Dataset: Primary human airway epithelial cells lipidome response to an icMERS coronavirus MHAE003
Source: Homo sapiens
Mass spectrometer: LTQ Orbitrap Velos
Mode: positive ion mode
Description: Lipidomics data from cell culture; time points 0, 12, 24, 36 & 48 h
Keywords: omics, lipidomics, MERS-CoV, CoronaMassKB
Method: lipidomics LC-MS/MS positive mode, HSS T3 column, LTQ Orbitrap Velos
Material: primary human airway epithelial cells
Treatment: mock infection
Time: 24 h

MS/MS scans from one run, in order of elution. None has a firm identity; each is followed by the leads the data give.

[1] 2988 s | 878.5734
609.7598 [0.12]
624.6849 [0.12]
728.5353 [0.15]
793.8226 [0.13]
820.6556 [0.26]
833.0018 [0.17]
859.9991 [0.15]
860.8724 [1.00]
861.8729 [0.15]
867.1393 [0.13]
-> Best ion formula, uncertain: C45H85NO13P+. Some main peaks are unassigned, so the spectrum may be mixed.

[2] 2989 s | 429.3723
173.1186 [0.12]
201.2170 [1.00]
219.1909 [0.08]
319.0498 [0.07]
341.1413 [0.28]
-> Best ion formula, uncertain: C29H49O2+. A better scan would help confirm this.

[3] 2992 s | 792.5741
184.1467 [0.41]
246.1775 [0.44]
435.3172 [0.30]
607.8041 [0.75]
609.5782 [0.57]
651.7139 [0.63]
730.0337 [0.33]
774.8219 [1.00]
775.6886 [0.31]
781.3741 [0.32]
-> Best ion formula, uncertain: C42H83NO10P+. Some main peaks are unassigned, so the spectrum may be mixed.
